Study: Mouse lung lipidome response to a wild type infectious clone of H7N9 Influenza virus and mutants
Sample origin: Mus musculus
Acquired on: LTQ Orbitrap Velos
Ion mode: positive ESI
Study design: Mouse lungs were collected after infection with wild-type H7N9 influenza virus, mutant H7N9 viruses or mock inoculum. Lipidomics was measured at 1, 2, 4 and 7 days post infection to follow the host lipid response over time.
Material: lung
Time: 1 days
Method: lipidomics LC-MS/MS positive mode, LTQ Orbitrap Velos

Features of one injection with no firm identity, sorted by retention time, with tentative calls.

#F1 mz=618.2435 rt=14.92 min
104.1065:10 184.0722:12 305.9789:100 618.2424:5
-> By mass alone: 104.1065 C5H14NO+. Formula candidates: C24H41N3NaO14+ (score 0.21, explains 89%). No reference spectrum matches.

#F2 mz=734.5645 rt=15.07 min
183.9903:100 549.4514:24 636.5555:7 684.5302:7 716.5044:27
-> Tentative composition C40H81NO8P+. Class: Glycerophospholipids.

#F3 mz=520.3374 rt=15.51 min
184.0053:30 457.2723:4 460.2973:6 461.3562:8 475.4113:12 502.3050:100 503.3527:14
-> Composition C26H51NO7P+; not identified further. Class: Glycerophospholipids. This scan alone may not settle the call.

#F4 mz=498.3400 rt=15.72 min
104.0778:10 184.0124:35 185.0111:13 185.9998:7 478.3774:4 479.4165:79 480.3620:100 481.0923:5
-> Tentative composition C27H48NO7+. This scan alone may not settle the call. Some main peaks are unassigned, so the spectrum may be mixed.

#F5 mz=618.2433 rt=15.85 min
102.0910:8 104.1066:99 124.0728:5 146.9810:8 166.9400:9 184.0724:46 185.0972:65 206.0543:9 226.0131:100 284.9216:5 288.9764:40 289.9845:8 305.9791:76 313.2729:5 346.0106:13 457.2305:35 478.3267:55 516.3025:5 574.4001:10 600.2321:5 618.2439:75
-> By mass alone: 104.1066 C5H14NO+, 102.0910 C5H12NO+. Possible markers: 104.1066 (choline). Formula candidates: C26H46NNaO10PS+ (score 0.16, explains 87%). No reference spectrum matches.

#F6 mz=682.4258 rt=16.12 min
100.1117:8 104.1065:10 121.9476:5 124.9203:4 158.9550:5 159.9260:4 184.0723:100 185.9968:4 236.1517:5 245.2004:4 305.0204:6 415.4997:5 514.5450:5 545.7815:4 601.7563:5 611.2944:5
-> By mass alone: 104.1065 C5H14NO+, 100.1117 C6H14N+. No formula scored well. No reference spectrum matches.

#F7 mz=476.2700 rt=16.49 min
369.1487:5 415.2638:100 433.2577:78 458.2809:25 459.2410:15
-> Composition C21H44NNaO7P+; not identified further. This scan alone may not settle the call.

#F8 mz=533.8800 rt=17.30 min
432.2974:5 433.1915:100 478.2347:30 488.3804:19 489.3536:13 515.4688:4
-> Likely inorganic or metal-containing ion. This scan alone may not settle the call.

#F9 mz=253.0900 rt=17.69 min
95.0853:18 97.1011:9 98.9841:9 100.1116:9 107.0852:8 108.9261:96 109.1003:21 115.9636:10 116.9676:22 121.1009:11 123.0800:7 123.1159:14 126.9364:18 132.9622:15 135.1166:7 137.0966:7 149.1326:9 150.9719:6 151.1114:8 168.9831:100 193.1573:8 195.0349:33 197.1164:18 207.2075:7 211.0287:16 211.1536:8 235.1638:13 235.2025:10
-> By mass alone: 151.1114 C10H15O+, 149.1326 C11H17+, 123.1159 C9H15+, 121.1009 C9H13+, 109.1003 C8H13+, 107.0852 C8H11+, 97.1011 C7H13+, 95.0853 C7H11+. No formula scored well. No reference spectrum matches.

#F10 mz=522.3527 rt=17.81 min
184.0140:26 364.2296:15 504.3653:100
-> Tentative composition C26H53NO7P+. Some main peaks are unassigned, so the spectrum may be mixed.

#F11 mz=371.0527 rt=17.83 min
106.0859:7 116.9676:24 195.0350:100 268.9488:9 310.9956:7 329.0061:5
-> Likely metal adduct ion.

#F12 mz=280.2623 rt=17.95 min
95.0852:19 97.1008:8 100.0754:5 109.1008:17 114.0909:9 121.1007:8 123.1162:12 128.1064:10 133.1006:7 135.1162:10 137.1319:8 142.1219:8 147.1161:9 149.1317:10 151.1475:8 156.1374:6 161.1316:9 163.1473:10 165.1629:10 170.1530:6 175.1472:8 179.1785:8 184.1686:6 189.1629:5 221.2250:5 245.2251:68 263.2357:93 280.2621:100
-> Precursor loses NH3 to 263.2357, H2O + NH3 to 245.2251. A weak lead: FA 18:2 amide, C18H33NO, [M+H]+.

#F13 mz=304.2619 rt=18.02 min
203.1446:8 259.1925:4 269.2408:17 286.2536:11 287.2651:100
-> Tentative composition C20H34NO+. Some main peaks are unassigned, so the spectrum may be mixed.

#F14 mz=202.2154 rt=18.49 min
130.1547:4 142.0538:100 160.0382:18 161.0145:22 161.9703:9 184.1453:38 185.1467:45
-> Tentative composition C12H28NO+. Some main peaks are unassigned, so the spectrum may be mixed.

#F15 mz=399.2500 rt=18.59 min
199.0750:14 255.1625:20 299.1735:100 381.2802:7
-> Composition C18H40O7P+; not identified further. This scan alone may not settle the call. Some main peaks are unassigned, so the spectrum may be mixed.

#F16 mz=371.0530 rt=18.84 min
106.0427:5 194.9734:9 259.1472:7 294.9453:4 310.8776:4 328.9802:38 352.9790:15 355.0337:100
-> Likely metal adduct ion. This scan alone may not settle the call.

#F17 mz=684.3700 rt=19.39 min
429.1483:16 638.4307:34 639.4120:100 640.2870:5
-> Likely siloxane background ion. This scan alone may not settle the call.

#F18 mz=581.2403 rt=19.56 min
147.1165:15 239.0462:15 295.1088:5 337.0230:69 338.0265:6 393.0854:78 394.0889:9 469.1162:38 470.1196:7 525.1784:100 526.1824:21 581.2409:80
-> Precursor loses C4H8 to 525.1784. By mass alone: 147.1165 C11H15+. No formula scored well. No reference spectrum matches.

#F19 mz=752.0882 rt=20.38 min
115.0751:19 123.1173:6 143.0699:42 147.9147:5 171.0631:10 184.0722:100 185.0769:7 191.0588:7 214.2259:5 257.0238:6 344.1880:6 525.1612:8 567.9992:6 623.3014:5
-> By mass alone: 143.0699 C7H11O3+, 115.0751 C6H11O2+. No formula scored well. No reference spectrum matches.
